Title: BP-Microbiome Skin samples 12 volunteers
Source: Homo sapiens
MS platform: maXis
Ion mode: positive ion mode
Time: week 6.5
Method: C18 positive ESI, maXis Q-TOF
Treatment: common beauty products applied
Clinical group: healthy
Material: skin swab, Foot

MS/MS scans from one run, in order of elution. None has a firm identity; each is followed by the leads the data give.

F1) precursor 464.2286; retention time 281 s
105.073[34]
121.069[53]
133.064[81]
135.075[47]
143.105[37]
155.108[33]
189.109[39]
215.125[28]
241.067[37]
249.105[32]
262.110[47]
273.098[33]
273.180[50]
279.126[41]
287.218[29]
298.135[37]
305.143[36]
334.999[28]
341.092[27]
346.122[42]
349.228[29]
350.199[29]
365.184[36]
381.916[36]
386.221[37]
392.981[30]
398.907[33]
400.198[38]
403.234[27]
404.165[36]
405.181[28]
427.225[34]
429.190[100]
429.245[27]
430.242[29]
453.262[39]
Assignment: Ion formula probably C24H34NO8+. This ion alone may not settle the call. Some main peaks are unassigned, so the spectrum may be mixed.

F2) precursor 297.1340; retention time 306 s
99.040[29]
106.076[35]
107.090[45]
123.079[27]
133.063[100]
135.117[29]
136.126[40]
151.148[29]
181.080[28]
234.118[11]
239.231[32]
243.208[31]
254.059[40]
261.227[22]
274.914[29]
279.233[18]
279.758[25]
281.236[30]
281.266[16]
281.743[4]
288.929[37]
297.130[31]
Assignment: Fragments with one fitting formula: 151.148 C11H19+, 135.117 C10H15+.

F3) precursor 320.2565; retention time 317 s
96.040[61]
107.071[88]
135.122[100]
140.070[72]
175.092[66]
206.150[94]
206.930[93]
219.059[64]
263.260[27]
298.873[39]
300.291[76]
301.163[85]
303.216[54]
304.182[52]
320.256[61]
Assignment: Ion formula probably C18H35NNaO2+. This ion alone may not settle the call.

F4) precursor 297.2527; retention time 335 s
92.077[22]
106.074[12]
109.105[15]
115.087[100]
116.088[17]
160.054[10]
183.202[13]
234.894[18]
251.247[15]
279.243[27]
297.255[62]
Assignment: Tentative formulas, best first: C17H33N2O2+ 0.78. The first would be C17H32N2O2 as [M+H]+. Under C17H33N2O2+: assigned ions: 279.243 C17H31N2O+, 251.247 C16H31N2+, 115.087 C5H11N2O+. Mass differences fit H2O to 279.243, CH2O2 to 251.247.

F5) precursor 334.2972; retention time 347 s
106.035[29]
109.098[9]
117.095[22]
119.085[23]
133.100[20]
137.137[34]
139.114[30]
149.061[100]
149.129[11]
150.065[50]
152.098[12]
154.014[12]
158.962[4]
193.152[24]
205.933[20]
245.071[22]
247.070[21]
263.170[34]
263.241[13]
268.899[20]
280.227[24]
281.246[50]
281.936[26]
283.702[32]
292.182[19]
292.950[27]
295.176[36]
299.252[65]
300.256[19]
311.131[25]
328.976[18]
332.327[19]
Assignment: Ion formula probably C18H40NO4+. A better scan would help confirm this. Some main peaks are unassigned, so the spectrum may be mixed.

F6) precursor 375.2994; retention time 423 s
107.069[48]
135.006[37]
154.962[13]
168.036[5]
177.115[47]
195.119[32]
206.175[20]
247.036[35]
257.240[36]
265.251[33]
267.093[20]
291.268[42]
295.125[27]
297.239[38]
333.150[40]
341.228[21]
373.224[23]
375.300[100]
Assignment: Ion formula probably C21H40N2NaO2+. This ion alone may not settle the call. Some main peaks are unassigned, so the spectrum may be mixed.

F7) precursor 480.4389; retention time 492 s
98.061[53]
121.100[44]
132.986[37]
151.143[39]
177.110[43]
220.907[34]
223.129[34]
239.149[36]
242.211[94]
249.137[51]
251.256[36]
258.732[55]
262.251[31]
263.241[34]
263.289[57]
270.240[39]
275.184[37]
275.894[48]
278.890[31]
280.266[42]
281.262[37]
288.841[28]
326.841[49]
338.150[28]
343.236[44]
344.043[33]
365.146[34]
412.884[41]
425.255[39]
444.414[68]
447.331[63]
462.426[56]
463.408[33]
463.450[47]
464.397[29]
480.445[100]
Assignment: Mass differences fit H2O to 462.426.

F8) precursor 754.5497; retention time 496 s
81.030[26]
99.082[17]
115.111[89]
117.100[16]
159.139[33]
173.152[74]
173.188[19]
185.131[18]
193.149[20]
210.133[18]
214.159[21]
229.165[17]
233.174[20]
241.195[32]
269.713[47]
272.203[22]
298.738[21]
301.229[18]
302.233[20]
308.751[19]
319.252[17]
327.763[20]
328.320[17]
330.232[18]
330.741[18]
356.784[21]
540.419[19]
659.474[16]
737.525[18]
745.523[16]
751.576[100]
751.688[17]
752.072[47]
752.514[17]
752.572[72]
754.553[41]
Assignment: Mass differences fit NH3 to 737.525. Fragments with one fitting formula: 159.139 C9H19O2+.
